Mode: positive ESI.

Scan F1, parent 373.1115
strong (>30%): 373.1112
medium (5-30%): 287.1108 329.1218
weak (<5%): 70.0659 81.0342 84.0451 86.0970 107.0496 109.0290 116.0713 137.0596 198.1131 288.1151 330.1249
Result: C14H22NaO10+; most likely C14H22O10 as [M+Na]+. No structure assigned. Another ion of the same compound would help confirm this. Estimated probability 0.88. Elutes at 363 s.
Peaks:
- 373.1112 = precursor
- 329.1218 = C13H22NaO8+
- 287.1108 = C11H20NaO7+
- 137.0596 = C8H9O2+
- 109.0290 = C6H5O2+
- 107.0496 = C7H7O+
- 81.0342 = C5H5O+

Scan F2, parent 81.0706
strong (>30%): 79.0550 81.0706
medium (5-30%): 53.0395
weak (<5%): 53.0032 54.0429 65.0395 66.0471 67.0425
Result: Precursor loses C2H4 to 53.0395. By mass alone: 79.0550 C6H7+. Elutes at 362 s.

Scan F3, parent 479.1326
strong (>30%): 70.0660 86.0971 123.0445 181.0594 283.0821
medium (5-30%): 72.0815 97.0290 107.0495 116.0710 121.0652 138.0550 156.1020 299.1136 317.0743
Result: By mass alone: 123.0445 C7H7O2+, 121.0652 C8H9O+, 116.0710 C5H10NO2+, 107.0495 C7H7O+, 97.0290 C5H5O2+, 86.0971 C5H12N+, 72.0815 C4H10N+. Possible markers: 86.0971 (leucine or isoleucine immonium). Elutes at 363 s.

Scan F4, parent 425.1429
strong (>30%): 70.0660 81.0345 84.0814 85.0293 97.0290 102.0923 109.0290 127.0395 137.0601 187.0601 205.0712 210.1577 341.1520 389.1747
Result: By mass alone: 127.0395 C6H7O3+, 109.0290 C6H5O2+, 102.0923 C5H12NO+, 97.0290 C5H5O2+, 85.0293 C4H5O2+, 84.0814 C5H10N+. Possible markers: 84.0814 (lysine or pipecolate immonium). Elutes at 362 s.

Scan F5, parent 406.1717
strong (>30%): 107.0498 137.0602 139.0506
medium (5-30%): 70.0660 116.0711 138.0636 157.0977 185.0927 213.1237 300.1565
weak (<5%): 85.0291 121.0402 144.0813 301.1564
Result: Best ion formula, uncertain: C17H28NO10+. Estimated probability 0.65. Elutes at 361 s.
Peaks:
- 137.0602 = C8H9O2+
- 107.0498 = C7H7O+

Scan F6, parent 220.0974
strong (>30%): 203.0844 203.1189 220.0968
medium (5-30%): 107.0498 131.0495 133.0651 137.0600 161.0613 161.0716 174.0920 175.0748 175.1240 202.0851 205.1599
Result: Best ion formula, uncertain: C12H14NO3+. This spectrum alone may not be enough to confirm it. Estimated probability 0.74. Elutes at 362 s.
Peaks:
- 220.0968 = precursor
- 174.0920 = C11H12NO+
- 161.0613 = C10H9O2+
- 137.0600 = C8H9O2+
- 133.0651 = C9H9O+
- 131.0495 = C9H7O+
- 107.0498 = C7H7O+

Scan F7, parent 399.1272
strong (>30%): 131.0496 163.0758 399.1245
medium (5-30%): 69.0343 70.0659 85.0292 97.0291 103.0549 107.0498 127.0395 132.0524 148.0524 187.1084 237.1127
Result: By mass alone: 127.0395 C6H7O3+, 107.0498 C7H7O+, 103.0549 C8H7+, 97.0291 C5H5O2+, 85.0292 C4H5O2+, 70.0659 C4H8N+, 69.0343 C4H5O+. Elutes at 361 s.

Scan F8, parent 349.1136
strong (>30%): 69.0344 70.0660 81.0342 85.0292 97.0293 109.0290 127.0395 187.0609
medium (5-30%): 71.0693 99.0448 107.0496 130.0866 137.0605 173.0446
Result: Precursor loses C6H10O5 to 187.0609. By mass alone: 137.0605 C8H9O2+, 130.0866 C6H12NO2+, 127.0395 C6H7O3+, 109.0290 C6H5O2+, 107.0496 C7H7O+, 99.0448 C5H7O2+, 97.0293 C5H5O2+, 85.0292 C4H5O2+, 81.0342 C5H5O+. Elutes at 363 s.

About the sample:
Organism: Cyrtopodium glutiniferum
Instrument: Q Exactive Plus
Study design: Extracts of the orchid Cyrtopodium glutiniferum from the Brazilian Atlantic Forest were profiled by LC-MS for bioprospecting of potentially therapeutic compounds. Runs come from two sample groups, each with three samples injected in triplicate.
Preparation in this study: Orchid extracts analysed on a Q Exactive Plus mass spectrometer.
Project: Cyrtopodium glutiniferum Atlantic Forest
